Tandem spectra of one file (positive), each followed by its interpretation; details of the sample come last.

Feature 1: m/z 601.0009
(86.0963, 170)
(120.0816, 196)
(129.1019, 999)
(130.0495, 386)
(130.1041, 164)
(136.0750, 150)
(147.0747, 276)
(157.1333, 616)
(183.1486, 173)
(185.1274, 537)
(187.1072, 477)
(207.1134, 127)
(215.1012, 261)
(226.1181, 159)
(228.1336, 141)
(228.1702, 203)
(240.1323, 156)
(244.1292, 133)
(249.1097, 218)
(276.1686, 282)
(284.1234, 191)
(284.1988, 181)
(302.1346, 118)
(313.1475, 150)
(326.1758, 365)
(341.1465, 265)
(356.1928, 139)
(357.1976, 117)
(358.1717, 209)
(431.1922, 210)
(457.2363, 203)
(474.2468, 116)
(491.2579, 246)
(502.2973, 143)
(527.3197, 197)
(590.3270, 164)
Small ions: 147.0747 C5H11N2O3+, 130.0495 C5H8NO3+, 86.0963 C5H12N+. No formula scored well. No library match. Retention time: 5.2 min.

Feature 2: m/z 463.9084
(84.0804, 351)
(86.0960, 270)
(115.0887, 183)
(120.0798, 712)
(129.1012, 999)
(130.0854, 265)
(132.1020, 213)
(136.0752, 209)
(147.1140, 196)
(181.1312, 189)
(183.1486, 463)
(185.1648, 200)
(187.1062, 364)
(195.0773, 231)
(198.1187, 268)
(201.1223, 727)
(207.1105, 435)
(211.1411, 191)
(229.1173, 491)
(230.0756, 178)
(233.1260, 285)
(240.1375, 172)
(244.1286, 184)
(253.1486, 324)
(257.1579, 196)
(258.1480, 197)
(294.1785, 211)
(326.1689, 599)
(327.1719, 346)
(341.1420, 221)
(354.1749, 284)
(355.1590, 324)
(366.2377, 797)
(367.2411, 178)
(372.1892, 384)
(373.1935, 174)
Small ions: 86.0960 C5H12N+, 84.0804 C5H10N+. No formula scored well. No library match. Retention time: 5.2 min.

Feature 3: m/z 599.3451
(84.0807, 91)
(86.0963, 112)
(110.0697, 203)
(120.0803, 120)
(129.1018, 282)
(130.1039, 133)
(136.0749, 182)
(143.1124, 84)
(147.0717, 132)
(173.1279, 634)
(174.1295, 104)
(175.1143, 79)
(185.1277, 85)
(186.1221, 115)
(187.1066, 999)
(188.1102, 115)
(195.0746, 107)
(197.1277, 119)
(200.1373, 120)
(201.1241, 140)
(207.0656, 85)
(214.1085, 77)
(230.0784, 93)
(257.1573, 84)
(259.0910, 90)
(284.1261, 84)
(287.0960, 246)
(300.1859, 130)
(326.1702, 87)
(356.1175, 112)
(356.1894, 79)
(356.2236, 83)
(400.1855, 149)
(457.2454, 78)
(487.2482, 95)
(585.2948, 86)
Small ions: 86.0963 C5H12N+, 84.0807 C5H10N+. No formula scored well. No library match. Retention time: 5.3 min.

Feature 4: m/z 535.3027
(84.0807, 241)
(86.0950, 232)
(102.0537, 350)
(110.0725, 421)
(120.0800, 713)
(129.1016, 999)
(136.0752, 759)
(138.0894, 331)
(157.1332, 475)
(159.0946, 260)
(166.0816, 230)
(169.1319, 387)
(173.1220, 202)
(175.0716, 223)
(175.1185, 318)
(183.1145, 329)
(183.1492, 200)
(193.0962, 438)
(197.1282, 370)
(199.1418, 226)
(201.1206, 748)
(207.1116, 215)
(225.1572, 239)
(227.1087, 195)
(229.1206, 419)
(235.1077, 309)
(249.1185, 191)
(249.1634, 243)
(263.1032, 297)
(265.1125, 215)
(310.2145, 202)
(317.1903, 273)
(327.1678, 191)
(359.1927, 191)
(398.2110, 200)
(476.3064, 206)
Small ions: 102.0537 C4H8NO2+, 86.0950 C5H12N+, 84.0807 C5H10N+. No formula scored well. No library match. Retention time: 5.3 min.

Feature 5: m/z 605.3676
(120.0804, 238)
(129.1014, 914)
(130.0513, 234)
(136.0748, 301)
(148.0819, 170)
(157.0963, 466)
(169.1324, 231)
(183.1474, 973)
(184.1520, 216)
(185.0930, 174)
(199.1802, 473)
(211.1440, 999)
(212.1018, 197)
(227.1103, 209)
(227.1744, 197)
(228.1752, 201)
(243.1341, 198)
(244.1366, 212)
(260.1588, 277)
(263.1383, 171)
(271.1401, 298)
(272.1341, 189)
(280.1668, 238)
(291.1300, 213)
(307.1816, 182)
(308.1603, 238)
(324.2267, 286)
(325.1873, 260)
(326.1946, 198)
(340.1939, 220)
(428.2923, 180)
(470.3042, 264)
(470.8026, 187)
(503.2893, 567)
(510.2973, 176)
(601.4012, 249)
No formula scored well. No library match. Retention time: 5.3 min.

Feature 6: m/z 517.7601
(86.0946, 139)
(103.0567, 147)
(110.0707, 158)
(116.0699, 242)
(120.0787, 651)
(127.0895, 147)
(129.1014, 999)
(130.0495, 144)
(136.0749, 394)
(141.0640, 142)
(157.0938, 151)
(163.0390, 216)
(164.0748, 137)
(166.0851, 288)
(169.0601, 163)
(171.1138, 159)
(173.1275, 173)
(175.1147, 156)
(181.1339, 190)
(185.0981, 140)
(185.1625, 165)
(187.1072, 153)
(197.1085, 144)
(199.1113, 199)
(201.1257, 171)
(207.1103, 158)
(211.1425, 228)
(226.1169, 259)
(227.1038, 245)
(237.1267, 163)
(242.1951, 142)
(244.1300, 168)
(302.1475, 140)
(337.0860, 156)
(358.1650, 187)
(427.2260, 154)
Small ions: 130.0495 C5H8NO3+, 116.0699 C5H10NO2+. No formula scored well. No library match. Retention time: 5.3 min.

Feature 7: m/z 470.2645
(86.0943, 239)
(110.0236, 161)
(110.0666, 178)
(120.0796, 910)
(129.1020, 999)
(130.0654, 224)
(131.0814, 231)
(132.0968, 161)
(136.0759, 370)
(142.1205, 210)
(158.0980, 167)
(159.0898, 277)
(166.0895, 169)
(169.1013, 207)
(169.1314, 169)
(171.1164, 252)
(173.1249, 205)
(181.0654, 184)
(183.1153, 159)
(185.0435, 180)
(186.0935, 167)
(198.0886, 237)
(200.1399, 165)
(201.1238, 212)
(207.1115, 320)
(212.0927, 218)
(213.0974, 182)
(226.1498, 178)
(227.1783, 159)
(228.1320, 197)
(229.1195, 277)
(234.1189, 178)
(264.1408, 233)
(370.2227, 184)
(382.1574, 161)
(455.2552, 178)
Small ions: 171.1164 C13H15+, 169.1013 C13H13+, 136.0759 C8H10NO+, 130.0654 C9H8N+, 110.0236 C5H4NO2+. No formula scored well. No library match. Retention time: 5.3 min.

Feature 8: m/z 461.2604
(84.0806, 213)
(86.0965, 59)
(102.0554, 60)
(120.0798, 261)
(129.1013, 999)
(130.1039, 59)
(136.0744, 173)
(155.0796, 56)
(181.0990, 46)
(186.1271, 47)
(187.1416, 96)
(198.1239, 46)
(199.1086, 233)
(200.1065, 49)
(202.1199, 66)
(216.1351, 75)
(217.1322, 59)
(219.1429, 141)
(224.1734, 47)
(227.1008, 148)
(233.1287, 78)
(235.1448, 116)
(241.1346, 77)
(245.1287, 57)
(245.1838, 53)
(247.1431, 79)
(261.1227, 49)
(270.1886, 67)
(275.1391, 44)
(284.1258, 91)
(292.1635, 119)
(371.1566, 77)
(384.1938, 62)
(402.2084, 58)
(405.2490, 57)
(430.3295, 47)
Small ions: 102.0554 C4H8NO2+, 86.0965 C5H12N+, 84.0806 C5H10N+. No formula scored well. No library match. Retention time: 5.3 min.

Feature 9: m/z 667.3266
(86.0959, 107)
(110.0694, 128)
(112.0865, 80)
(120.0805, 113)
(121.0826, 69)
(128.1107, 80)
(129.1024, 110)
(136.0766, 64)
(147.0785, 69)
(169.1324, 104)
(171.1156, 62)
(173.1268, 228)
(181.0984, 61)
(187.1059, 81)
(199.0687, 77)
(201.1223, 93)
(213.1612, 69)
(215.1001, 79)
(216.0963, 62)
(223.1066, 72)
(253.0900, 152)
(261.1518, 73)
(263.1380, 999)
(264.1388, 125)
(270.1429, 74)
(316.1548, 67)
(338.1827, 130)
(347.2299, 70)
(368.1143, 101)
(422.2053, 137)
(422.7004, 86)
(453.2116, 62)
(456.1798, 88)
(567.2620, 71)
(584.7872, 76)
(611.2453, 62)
Small ions: 86.0959 C5H12N+. No formula scored well. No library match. Retention time: 5.3 min.

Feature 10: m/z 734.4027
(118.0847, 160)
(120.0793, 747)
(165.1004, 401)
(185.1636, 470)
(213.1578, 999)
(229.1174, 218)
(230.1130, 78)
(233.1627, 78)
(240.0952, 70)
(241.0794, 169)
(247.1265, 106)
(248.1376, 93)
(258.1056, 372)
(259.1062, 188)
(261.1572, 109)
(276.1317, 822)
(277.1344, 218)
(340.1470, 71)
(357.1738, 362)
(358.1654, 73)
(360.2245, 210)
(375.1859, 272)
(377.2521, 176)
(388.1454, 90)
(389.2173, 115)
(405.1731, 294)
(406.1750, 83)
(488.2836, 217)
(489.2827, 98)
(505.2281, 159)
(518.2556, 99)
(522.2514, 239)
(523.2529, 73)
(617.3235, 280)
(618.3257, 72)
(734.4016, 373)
Small ions: 118.0847 C5H12NO2+. No formula scored well. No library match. Retention time: 5.3 min.

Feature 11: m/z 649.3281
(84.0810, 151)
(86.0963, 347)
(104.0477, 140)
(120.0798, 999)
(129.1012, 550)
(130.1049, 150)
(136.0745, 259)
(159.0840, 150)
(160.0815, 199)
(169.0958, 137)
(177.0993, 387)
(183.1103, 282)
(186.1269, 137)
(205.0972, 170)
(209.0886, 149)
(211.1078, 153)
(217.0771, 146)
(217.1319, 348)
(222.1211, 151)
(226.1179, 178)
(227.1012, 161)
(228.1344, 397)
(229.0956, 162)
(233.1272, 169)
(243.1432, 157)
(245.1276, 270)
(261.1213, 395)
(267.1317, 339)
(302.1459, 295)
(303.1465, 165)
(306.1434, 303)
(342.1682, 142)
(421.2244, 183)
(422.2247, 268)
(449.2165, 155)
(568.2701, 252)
Small ions: 86.0963 C5H12N+, 84.0810 C5H10N+. No formula scored well. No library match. Retention time: 5.3 min.

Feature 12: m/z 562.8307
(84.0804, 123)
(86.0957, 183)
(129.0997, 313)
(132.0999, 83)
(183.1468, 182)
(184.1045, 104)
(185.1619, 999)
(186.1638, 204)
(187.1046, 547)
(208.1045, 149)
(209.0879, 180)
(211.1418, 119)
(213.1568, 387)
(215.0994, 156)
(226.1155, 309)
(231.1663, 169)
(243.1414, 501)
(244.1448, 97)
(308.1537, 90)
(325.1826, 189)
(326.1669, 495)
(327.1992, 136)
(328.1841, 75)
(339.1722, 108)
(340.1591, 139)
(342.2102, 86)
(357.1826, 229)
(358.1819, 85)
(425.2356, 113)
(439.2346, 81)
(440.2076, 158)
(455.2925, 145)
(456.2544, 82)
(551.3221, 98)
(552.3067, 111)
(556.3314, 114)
Small ions: 86.0957 C5H12N+, 84.0804 C5H10N+. No formula scored well. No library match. Retention time: 5.4 min.

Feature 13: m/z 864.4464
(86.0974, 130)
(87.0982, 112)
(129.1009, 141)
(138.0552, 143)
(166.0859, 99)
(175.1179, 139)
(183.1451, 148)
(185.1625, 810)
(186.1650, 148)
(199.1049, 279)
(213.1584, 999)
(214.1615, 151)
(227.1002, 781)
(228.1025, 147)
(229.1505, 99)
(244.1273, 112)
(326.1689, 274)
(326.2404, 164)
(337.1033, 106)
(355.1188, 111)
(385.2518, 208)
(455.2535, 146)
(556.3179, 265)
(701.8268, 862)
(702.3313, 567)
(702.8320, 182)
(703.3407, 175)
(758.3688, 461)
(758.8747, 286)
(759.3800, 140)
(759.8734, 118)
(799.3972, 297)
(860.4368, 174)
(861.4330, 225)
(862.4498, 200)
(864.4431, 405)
Small ions: 138.0552 C7H8NO2+, 86.0974 C5H12N+. No formula scored well. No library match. Retention time: 5.4 min.

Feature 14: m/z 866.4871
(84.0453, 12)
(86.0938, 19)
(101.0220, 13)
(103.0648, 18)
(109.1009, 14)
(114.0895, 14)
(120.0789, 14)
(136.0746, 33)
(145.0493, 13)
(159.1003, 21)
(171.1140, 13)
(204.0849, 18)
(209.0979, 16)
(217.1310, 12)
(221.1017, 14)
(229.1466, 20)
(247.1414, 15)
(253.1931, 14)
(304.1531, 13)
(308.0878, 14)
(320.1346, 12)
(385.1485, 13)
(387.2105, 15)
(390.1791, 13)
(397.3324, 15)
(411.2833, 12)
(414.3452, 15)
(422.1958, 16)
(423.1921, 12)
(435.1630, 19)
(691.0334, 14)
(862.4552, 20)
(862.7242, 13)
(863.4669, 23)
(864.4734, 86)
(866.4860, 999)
Small ions: 109.1009 C8H13+, 84.0453 C4H6NO+. No formula scored well. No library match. Retention time: 5.5 min.

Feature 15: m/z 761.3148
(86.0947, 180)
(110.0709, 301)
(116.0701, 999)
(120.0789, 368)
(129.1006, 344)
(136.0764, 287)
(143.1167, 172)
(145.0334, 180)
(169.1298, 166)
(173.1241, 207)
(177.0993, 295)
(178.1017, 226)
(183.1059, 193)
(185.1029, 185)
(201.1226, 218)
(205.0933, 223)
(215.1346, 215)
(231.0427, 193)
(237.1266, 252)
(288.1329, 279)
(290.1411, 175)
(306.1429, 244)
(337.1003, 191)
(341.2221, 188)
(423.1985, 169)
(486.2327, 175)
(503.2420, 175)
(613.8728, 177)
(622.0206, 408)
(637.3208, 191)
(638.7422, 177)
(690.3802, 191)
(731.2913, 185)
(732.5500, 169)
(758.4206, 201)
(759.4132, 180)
Small ions: 136.0764 C8H10NO+, 116.0701 C5H10NO2+. No formula scored well. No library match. Retention time: 5.6 min.

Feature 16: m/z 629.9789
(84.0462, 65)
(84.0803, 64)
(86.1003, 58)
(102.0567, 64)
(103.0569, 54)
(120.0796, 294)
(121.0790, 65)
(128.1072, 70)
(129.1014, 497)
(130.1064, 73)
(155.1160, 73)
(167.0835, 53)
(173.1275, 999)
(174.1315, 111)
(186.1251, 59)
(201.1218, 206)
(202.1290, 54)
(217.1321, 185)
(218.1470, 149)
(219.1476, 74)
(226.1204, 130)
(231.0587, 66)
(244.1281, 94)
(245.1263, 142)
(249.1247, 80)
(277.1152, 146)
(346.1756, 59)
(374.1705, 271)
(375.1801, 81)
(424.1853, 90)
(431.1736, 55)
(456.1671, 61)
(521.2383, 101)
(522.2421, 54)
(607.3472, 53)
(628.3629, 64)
Small ions: 128.1072 C7H14NO+, 84.0803 C5H10N+. No formula scored well. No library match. Retention time: 5.7 min.

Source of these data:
Sample origin: Solanum tuberosum
Instrument: maXis Impact
Study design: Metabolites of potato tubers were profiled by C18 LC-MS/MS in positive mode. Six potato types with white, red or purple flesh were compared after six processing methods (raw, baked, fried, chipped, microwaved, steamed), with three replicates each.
Run details: material: potato tuber; method: C18 reversed-phase, positive polarity, maXis Impact; strain: Atlantic; flesh color: White; treatment: Steamed
Dataset: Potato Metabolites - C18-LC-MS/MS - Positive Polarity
